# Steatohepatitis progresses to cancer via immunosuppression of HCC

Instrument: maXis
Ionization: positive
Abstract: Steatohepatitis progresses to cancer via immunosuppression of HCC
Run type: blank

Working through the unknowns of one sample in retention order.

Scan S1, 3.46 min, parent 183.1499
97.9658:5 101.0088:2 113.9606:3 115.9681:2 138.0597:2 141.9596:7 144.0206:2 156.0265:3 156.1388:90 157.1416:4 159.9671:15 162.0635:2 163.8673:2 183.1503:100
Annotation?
Neutral losses: HCN to 156.1388. C10H19N2O+; most likely C10H18N2O as [M+H]+. No structure assigned.

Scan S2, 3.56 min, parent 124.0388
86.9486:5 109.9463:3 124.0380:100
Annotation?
Ion formula probably C6H6NO2+. This scan alone may not settle the call.

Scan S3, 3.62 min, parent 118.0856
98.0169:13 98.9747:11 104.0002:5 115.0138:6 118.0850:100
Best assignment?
Ion formula probably C5H12NO2+. This scan alone may not settle the call.

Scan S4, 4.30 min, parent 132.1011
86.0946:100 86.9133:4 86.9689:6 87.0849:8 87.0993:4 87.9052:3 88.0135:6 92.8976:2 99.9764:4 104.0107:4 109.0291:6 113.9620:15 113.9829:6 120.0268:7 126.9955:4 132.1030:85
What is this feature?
Neutral losses: CH2O2 to 86.0946. C6H14NO2+; most likely C6H13NO2 as [M+H]+. No structure assigned.
Ranked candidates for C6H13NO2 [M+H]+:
  0.12 Leucine, CC(C)CC(N)C(=O)O
  0.04 Isoleucine, CCC(C)C(N)C(=O)O
  0.84 none of these

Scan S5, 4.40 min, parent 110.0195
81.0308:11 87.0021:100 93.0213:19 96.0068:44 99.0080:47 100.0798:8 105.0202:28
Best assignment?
Reads as magnesium adduct ion (MgC2H7O2Na+). This scan alone may not settle the call.

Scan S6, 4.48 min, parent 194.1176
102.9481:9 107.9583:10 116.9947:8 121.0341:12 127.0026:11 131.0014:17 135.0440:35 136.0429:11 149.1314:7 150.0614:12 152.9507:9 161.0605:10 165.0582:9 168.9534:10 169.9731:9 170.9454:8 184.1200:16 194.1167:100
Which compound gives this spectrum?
Neutral losses: C3H9N to 135.0440. Ion formula probably C11H16NO2+.

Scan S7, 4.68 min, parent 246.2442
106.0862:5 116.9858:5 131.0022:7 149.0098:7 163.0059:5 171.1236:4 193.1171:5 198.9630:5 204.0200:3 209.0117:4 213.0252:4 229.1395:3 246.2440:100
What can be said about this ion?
The ion is C14H32NO2+. This scan alone may not settle the call.

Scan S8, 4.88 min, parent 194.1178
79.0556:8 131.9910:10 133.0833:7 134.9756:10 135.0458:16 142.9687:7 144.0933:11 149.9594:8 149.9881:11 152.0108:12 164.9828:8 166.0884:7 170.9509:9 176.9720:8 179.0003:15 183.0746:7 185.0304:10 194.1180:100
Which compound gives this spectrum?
Ion formula probably C11H16NO2+. This scan alone may not settle the call.

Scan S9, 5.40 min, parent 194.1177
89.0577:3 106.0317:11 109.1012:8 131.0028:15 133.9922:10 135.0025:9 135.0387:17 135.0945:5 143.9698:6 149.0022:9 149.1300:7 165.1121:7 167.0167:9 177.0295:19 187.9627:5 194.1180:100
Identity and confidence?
Ion formula probably C11H16NO2+. This scan alone may not settle the call.

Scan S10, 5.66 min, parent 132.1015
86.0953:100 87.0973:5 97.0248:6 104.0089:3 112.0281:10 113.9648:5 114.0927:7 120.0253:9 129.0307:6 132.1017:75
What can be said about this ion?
Neutral losses: CH2O2 to 86.0953. [M+H]+ of C6H13NO2; a weak lead is Leucine, CC(C)CC(N)C(=O)O or something close to it.
Ranked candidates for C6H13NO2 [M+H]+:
  0.60 Leucine, CC(C)CC(N)C(=O)O
  0.07 Isoleucine, CCC(C)C(N)C(=O)O
  0.33 none of these

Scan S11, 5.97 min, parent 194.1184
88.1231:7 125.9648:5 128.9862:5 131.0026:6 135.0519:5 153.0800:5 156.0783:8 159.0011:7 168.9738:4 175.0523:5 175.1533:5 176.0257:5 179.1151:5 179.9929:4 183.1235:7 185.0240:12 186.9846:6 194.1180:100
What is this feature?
Ion formula probably C11H16NO2+. This scan alone may not settle the call.

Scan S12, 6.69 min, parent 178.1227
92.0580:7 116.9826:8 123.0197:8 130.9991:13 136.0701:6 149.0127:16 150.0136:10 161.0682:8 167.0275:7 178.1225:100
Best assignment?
Ion formula probably C11H16NO+.

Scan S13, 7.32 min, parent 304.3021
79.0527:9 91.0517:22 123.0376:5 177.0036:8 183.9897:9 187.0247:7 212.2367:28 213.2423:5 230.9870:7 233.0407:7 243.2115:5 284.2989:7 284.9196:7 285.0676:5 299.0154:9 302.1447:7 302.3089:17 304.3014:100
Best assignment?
[M]+ of C21H38N; a weak lead is Benzododecinium, CCCCCCCCCCCC[N+](C)(C)Cc1ccccc1 or something close to it.

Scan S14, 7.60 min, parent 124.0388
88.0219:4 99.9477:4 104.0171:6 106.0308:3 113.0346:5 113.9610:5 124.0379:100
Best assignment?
Ion formula probably C6H6NO2+. This scan alone may not settle the call.

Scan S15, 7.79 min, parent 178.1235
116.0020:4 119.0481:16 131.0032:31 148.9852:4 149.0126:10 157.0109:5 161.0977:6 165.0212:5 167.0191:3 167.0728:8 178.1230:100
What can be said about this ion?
Neutral losses: NH3 to 161.0977. The ion is C11H16NO+. This scan alone may not settle the call.

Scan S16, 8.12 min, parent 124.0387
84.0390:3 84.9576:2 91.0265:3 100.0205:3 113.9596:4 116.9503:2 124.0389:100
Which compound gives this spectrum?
The ion is C6H6NO2+. This scan alone may not settle the call.

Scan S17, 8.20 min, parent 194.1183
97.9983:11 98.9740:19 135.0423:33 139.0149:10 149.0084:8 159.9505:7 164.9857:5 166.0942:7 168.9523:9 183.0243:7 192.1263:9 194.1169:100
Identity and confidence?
The ion is C11H16NO2+. This scan alone may not settle the call.

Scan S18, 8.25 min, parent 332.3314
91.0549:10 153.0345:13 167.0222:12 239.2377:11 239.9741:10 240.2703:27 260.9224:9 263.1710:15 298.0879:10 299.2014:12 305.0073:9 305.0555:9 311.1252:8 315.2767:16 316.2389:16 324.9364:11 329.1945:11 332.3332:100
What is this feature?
[M]+ of C23H42N; a weak lead is Benzyl-dimethyl-tetradecylammonium, CCCCCCCCCCCCCC[N+](C)(C)Cc1ccccc1 or something close to it.

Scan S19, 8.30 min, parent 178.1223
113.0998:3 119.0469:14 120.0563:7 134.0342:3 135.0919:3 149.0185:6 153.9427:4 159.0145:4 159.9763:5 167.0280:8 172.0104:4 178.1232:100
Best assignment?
Ion formula probably C11H16NO+. This scan alone may not settle the call.

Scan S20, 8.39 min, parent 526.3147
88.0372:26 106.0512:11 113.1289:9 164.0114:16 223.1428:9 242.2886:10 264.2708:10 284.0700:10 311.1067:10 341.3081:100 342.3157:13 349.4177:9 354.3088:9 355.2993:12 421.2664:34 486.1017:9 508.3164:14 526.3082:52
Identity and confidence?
Tentatively the lipid LPS 18:0 (C24H48NO9P, [M+H]+).

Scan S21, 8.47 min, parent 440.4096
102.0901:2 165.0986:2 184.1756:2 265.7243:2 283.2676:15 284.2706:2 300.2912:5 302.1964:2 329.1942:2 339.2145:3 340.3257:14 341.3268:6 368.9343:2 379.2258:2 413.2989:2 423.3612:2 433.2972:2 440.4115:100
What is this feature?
Ion formula probably C27H54NO3+. This scan alone may not settle the call.

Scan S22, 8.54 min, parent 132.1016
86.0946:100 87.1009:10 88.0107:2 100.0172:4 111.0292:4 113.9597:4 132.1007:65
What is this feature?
The ion is C6H14NO2+. This scan alone may not settle the call.

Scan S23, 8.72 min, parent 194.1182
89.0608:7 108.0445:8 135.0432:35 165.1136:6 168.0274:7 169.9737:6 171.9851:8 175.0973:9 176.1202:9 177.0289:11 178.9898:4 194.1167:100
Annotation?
Neutral losses: C3H9N to 135.0432. C11H16NO2+; most likely C11H15NO2 as [M+H]+. No structure assigned. This scan alone may not settle the call.
Ranked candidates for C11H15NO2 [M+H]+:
  0.11 1,3-Benzodioxolylbutanamine, CCC(N)Cc1ccc2c(c1)OCO2
  0.03 N-(1,3-benzodioxol-5-ylmethyl)propan-2-amine, CC(C)NCc1ccc2c(c1)OCO2
  0.86 none of these

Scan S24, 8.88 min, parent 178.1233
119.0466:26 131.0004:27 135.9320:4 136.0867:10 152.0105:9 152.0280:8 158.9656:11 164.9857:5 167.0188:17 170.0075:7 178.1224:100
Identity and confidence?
Ion formula probably C11H16NO+. This scan alone may not settle the call.

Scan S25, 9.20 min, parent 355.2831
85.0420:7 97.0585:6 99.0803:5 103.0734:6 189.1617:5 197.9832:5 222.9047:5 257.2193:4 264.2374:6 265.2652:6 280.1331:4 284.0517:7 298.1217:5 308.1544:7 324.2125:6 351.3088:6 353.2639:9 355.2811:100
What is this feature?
The ion is C21H39O4+. This scan alone may not settle the call.
